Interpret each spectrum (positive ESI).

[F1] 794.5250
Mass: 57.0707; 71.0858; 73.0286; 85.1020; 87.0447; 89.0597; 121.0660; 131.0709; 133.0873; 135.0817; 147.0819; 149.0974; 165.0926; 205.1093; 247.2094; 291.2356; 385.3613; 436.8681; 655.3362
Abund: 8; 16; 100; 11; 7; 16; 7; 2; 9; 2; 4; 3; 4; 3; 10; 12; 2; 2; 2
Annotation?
Ion C40H76NO14+, likely [M+NH4]+ of C40H72O14; structure open. Estimated probability 0.80. RT = 327 s.
Ranked candidates for C40H72O14 [M+NH4]+: CCCCCCCCCc1ccc(OCCOCCOCCOCCOCCOCCOCCOCCOCCOCCOCCOCC(=O)OC)cc1 0.12; CCCCCCCCCc1ccc(OCCOCCOCCOCCOCCOCCOCCOCCOCCOCCOCCOCCC(=O)O)cc1 0.10; CCCCCCCCCc1ccc(OCCOCCOCCOCCOCCOCCOCCOCCOCCOCCOCCOCCOC=O)cc1 (in silico) 0.06; something else 0.72
Assigned peaks: 89.0597 C4H9O2+; 87.0447 C4H7O2+; 85.1020 C6H13+; 73.0286 C3H5O2+; 71.0858 C5H11+; 57.0707 C4H9+

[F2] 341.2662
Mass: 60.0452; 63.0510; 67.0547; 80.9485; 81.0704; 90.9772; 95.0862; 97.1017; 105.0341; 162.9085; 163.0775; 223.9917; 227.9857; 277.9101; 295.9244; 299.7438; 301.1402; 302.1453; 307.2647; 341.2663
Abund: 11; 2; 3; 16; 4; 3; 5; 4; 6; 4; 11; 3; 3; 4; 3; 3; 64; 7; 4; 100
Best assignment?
Composition C18H38NaO4+; not identified further. This ion alone may not settle the call. Some main peaks are unassigned, so the spectrum may be mixed. RT = 327 s

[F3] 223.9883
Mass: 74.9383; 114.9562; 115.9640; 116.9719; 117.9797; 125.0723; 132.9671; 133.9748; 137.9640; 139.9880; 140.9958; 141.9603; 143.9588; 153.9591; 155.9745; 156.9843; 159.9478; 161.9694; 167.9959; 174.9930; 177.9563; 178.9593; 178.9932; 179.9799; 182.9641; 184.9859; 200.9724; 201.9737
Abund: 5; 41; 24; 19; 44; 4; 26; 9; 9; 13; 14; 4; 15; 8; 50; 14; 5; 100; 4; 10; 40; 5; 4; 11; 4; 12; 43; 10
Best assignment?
Likely inorganic or metal-containing ion. Estimated probability 0.80. RT = 327 s

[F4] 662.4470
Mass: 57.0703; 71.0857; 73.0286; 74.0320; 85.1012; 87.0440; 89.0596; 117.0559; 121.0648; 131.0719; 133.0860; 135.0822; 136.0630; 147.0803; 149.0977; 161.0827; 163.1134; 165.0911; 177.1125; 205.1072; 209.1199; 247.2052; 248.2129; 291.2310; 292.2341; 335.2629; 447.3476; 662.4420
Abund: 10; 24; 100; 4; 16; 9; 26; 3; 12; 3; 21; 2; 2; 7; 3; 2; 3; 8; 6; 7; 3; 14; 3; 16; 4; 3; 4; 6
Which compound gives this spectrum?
Ion C34H64NO11+, likely [M+NH4]+ of C34H60O11; structure open. Likely class: Benzene and substituted derivatives. Estimated probability 0.89. RT = 328 s.
Ranked candidates for C34H60O11 [M+NH4]+: CCCCCCCCCc1ccc(OCCOCCOCCOCCOCCOCCOCCOCCOCCOC=O)cc1 (in silico) 0.14; CCCCCCCCCc1ccc(OCCOCCOCCOCCOCCOCCOCCOCCOCCC(=O)O)cc1 0.13; CCCCCCCCCc1ccc(OCCOCCOCCOCCOCCOCCOCCOCCOCC(=O)OC)cc1 0.05; something else 0.68
Assigned peaks: 662.4420 precursor; 291.2310 C19H31O2+; 247.2052 C17H27O+; 205.1072 C9H17O5+; 177.1125 C8H17O4+; 165.0911 C10H13O2+; 147.0803 C10H11O+; 133.0860 C6H13O3+; 121.0648 C8H9O+; 89.0596 C4H9O2+; 87.0440 C4H7O2+; 85.1012 C6H13+; 73.0286 C3H5O2+; 71.0857 C5H11+; 57.0703 C4H9+

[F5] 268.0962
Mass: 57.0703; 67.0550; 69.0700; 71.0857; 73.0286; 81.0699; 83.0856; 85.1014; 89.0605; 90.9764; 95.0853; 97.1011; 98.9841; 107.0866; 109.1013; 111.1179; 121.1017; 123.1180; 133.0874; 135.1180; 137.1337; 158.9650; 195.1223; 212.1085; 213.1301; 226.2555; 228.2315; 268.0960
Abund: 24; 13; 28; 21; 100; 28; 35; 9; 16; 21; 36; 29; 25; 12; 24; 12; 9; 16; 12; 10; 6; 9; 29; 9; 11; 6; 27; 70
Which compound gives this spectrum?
Ion formula probably C16H14NO3+. The call may need more than this one scan. RT = 328 s

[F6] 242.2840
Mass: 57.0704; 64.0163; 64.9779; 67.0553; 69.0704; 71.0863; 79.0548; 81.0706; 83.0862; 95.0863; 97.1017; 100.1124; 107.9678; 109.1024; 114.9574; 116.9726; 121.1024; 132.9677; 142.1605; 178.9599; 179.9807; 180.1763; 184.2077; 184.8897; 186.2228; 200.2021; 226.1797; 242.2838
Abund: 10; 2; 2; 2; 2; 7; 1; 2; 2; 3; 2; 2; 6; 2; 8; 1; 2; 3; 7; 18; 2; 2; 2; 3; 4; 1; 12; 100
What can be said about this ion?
Ion formula probably C16H36N+. RT = 329 s

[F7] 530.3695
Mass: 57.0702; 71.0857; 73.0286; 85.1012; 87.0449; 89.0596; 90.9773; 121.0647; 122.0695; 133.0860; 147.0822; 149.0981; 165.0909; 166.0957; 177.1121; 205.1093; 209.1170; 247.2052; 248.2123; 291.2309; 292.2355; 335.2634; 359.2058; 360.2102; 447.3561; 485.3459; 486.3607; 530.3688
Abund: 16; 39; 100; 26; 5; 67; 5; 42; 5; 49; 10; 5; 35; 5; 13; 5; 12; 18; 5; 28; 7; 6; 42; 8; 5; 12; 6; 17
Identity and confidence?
Tentatively CCCCCCCCc1ccc(OCCOCCOCCOCCOCCOCCOCC=O)cc1 or a related isomer (C28H48O8, [M+NH4]+). Estimated probability 0.51. RT = 329 s.
Assigned peaks: 530.3688 precursor; 485.3459 C27H49O7+ (CH3NO lost); 359.2058 C18H31O7+; 291.2309 C19H31O2+; 247.2052 C17H27O+; 209.1170 C12H17O3+; 165.0909 C10H13O2+; 121.0647 C8H9O+; 87.0449 C4H7O2+; 85.1012 C6H13+; 73.0286 C3H5O2+; 71.0857 C5H11+; 57.0702 C4H9+

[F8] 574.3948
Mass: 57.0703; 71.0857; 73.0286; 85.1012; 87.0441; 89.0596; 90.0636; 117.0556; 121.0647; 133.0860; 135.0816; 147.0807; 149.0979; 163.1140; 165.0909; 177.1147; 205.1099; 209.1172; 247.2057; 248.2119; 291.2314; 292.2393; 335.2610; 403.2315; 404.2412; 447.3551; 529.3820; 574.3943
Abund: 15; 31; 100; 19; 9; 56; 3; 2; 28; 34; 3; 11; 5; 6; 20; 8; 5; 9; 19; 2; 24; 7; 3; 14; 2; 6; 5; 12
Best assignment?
Tentatively CCCCCCCCCc1ccc(OCCOCCOCCOCCOCCOCCOCCC(=O)O)cc1 or a related isomer (C30H52O9, [M+NH4]+). Estimated probability 0.52. RT = 330 s.
Ranked candidates for C30H52O9 [M+NH4]+: CCCCCCCCCc1ccc(OCCOCCOCCOCCOCCOCCOCCC(=O)O)cc1 0.21; CCCCCCCCCc1ccc(OCCOCCOCCOCCOCCOCCOCCOC=O)cc1 (in silico) 0.05; something else 0.74
Assigned peaks: 574.3943 precursor; 403.2315 C20H35O8+; 291.2314 C19H31O2+; 247.2057 C17H27O+; 209.1172 C12H17O3+; 165.0909 C10H13O2+; 147.0807 C10H11O+; 133.0860 C6H13O3+; 121.0647 C8H9O+; 89.0596 C4H9O2+; 87.0441 C4H7O2+; 85.1012 C6H13+; 73.0286 C3H5O2+; 71.0857 C5H11+; 57.0703 C4H9+

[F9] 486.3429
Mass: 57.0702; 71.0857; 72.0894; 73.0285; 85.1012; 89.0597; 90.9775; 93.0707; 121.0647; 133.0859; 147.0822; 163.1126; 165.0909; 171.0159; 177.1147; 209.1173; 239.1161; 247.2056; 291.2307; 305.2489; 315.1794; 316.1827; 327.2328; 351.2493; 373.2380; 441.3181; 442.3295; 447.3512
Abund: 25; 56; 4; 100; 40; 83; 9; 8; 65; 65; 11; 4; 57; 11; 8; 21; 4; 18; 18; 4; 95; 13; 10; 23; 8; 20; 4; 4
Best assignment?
Ion C26H48NO7+, likely [M+NH4]+ of C26H44O7; structure open. Estimated probability 0.80. RT = 330 s.
Assigned peaks: 373.2380 C23H33O4+; 315.1794 C16H27O6+; 305.2489 C20H33O2+; 291.2307 C19H31O2+; 247.2056 C17H27O+; 209.1173 C12H17O3+; 171.0159 C6H5NO5+•; 165.0909 C10H13O2+; 121.0647 C8H9O+; 93.0707 C7H9+; 85.1012 C6H13+; 73.0285 C3H5O2+; 71.0857 C5H11+; 57.0702 C4H9+

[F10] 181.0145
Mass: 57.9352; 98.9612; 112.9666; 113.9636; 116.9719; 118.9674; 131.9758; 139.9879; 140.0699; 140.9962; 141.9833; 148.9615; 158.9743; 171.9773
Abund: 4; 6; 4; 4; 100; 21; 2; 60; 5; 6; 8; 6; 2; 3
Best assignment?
Likely inorganic or metal-containing ion. Estimated probability 0.80. RT = 330 s

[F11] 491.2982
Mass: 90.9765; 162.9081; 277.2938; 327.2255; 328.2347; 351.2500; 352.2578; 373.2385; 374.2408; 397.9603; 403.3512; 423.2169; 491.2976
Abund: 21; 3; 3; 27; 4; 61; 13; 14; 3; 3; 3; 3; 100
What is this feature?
Ion C26H44NaO7+, likely [M+Na]+ of C26H44O7; structure open. This ion alone may not settle the call. Estimated probability 0.75. RT = 331 s.
Assigned peaks: 491.2976 precursor; 373.2385 C23H33O4+; 351.2500 C19H36NaO4+

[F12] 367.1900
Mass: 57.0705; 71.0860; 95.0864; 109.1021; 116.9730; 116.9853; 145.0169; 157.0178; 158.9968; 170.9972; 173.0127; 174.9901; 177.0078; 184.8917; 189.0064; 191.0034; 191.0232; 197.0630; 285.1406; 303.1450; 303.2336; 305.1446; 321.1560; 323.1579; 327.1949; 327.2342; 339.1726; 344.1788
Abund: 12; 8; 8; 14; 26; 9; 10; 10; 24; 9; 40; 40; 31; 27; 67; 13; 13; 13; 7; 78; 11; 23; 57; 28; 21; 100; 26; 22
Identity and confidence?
Unknown. RT = 331 s

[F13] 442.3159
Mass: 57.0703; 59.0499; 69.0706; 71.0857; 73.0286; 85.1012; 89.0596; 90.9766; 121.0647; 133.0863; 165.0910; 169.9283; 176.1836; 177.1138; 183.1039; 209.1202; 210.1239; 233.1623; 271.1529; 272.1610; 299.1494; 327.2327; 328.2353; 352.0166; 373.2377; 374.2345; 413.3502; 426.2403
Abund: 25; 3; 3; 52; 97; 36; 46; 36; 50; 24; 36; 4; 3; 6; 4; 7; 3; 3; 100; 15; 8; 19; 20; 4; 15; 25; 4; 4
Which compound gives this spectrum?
Ion C24H44NO6+, likely [M+NH4]+ of C24H40O6; structure open. Estimated probability 0.86. RT = 331 s.
Assigned peaks: 327.2327 C22H31O2+; 299.1494 C15H23O6+; 271.1529 C14H23O5+; 165.0910 C10H13O2+; 121.0647 C8H9O+; 85.1012 C6H13+; 73.0286 C3H5O2+; 71.0857 C5H11+; 57.0703 C4H9+

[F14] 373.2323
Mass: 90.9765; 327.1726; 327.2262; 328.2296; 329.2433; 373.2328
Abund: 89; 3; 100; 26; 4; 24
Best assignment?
Ranked ion formulas (unconfirmed): C20H38O2PS+ 0.33. Mass differences fit CH2O2 to 327.2262. RT = 332 s

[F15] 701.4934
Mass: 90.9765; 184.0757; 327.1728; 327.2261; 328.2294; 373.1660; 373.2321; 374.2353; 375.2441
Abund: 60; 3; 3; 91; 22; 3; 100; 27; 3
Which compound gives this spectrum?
Ion formula probably C37H69N2O10+. This ion alone may not settle the call. Estimated probability 0.55. RT = 332 s.
Assigned peaks: 373.2321 C18H33N2O6+; 327.2261 C17H31N2O4+

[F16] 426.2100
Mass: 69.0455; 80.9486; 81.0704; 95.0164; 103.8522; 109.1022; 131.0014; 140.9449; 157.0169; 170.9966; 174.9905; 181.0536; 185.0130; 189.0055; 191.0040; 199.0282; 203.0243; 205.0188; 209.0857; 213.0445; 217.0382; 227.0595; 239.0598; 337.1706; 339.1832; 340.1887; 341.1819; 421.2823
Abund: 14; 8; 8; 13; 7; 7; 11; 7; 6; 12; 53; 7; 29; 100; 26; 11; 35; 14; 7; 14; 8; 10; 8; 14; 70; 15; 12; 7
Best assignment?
Unknown. RT = 332 s

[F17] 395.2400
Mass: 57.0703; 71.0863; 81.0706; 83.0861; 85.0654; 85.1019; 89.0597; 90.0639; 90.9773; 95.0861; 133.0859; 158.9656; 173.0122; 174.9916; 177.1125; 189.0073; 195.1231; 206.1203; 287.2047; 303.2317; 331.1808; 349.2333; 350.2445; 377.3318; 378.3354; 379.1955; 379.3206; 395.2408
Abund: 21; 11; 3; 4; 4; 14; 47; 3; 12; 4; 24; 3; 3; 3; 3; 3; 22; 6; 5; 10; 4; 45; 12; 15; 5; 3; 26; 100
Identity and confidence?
Ion formula probably C20H36NaO6+. Estimated probability 0.73. RT = 333 s.
Assigned peaks: 395.2408 precursor; 349.2333 C19H34NaO4+ (CH2O2 lost); 303.2317 C20H31O2+ (H5NaO4 lost); 195.1231 C8H19O5+; 177.1125 C8H17O4+; 133.0859 C6H13O3+; 95.0861 C7H11+; 89.0597 C4H9O2+; 85.1019 C6H13+; 85.0654 C5H9O+; 83.0861 C6H11+; 81.0706 C6H9+; 71.0863 C5H11+; 57.0703 C4H9+

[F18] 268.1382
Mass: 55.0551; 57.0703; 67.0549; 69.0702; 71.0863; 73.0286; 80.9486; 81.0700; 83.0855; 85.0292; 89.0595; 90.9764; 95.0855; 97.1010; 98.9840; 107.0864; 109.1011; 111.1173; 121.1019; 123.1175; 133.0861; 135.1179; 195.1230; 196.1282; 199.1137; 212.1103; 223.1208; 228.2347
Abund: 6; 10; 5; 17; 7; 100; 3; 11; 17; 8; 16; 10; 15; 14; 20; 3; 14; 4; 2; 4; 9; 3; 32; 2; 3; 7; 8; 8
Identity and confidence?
Ion formula probably C10H22NO7+. Estimated probability 0.59. RT = 334 s.
Ranked candidates for C10H18O7 [M+NH4]+: 2-[2-[2-(2-formyloxyethoxy)ethoxy]ethoxy]ethyl formate, O=COCCOCCOCCOCCOC=O 0.11; something else 0.89
Assigned peaks: 195.1230 C8H19O5+ (C2H3NO2 lost); 133.0861 C6H13O3+; 123.1175 C9H15+; 111.1173 C8H15+; 109.1011 C8H13+; 97.1010 C7H13+; 95.0855 C7H11+; 89.0595 C4H9O2+; 85.0292 C4H5O2+; 83.0855 C6H11+; 81.0700 C6H9+; 73.0286 C3H5O2+; 71.0863 C5H11+; 69.0702 C5H9+; 67.0549 C5H7+; 57.0703 C4H9+; 55.0551 C4H7+

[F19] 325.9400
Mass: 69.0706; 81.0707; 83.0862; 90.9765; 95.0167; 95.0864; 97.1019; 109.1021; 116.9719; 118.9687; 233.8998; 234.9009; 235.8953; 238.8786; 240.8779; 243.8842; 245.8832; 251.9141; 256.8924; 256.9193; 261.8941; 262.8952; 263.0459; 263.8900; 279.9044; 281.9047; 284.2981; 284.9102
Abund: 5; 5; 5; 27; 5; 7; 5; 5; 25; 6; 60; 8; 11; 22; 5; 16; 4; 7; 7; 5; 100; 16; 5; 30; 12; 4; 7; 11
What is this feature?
Likely inorganic or metal-containing ion. Estimated probability 0.80. RT = 334 s

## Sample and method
Instrument: Q Exactive
Preparation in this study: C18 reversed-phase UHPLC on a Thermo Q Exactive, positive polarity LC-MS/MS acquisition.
Method: C18 RP-UHPLC, positive mode, Q Exactive
Run type: standard
Title: ONR HumanStudy
